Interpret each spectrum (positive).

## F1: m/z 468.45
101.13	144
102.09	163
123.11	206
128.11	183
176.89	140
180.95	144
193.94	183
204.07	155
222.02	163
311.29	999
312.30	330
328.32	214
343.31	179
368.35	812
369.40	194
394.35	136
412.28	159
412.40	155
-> [M+H]+ of C29H57NO3; probably CCCCCCCCCCCCCCCCCC(=O)OCCN1C(C)(C)CC(O)CC1(C)C or a near isomer. A better scan would help confirm this. (p = 0.71). RT 383 s.
Structure candidates for C29H57NO3 [M+H]+, most likely first: CCCCCCCCCCCCCCCCCC(=O)OCCN1C(C)(C)CC(O)CC1(C)C (0.71); not listed (0.29)

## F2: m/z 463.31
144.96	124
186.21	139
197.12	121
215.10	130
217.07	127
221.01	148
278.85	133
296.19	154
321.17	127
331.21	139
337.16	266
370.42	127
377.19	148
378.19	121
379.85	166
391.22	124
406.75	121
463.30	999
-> Tentative composition C27H43O6+. RT 373 s.

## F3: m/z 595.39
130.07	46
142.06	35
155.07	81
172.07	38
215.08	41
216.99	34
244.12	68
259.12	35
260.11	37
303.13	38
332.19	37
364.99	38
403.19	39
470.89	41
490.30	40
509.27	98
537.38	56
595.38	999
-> Tentative composition C33H55O9+. A better scan would help confirm this. RT 370 s.

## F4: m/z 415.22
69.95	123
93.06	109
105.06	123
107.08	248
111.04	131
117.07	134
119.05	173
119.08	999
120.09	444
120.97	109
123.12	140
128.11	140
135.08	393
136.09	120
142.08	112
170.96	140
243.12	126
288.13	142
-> Tentative composition C24H31O6+. RT 314 s.

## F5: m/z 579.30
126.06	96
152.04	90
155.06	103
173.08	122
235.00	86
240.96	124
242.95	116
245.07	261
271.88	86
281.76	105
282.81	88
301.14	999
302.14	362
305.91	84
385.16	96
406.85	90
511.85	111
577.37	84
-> Tentative composition C32H44NaO8+. A better scan would help confirm this. RT 369 s.

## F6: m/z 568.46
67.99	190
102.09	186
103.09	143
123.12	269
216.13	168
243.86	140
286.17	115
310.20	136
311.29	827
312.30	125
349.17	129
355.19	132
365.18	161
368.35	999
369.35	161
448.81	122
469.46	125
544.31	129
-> Tentative composition C33H62NO6+. A better scan would help confirm this. RT 390 s.

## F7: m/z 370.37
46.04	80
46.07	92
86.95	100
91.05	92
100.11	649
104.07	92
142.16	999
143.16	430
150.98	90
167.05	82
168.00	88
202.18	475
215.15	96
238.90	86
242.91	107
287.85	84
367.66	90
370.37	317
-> Tentative composition C23H48NO2+. A better scan would help confirm this. (p = 0.79). RT 360 s.

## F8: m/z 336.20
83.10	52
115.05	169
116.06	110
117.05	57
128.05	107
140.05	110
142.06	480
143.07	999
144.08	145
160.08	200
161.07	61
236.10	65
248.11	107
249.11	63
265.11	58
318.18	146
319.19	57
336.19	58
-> [M+H]+ of C22H25NO2; a weak lead is CCCCCC(O)c1cccc(OCc2ccc3ccccc3n2)c1 or something close to it. Class: Quinolines and derivatives. (p = 0.57). RT 338 s.

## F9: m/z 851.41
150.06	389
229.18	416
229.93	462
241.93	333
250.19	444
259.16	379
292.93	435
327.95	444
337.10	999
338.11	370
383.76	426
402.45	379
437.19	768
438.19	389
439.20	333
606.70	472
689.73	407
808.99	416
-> Tentative composition C48H60NaO12+. A better scan would help confirm this. RT 325 s.

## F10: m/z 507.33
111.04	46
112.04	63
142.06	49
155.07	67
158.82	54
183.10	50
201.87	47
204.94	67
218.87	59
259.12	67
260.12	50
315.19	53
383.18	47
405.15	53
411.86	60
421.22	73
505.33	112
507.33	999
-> Tentative composition C29H47O7+. A better scan would help confirm this. RT 374 s.

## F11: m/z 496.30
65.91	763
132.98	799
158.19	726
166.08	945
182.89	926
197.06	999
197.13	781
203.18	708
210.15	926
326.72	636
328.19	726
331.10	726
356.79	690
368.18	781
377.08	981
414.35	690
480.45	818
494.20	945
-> Tentative composition C28H44NNaO3P+. Another ion of the same compound would help confirm this. RT 442 s.

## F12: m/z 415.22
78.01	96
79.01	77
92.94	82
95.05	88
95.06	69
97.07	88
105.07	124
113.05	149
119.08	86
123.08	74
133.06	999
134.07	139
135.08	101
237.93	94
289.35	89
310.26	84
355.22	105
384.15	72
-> Tentative composition C24H31O6+. A better scan would help confirm this. (p = 0.83). RT 329 s.

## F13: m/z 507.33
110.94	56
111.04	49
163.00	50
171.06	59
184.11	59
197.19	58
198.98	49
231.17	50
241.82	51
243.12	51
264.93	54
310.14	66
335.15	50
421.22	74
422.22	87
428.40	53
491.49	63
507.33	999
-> Tentative composition C29H47O7+. A better scan would help confirm this. RT 373 s.

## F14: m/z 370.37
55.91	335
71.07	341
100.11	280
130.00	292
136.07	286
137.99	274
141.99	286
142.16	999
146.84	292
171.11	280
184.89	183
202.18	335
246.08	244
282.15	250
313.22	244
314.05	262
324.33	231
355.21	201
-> Tentative composition C23H48NO2+. A better scan would help confirm this. RT 361 s.

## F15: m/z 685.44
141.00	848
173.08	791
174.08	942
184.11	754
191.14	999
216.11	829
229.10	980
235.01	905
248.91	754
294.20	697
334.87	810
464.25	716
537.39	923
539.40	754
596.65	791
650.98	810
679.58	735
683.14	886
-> Tentative composition C42H63NaO4P+. Another ion of the same compound would help confirm this. RT 435 s.

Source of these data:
MS platform: maXis
Dose: 10 µM
Extract: methanol
Run type: standard
Project: NIH Pharmacologically Active Library
Accession: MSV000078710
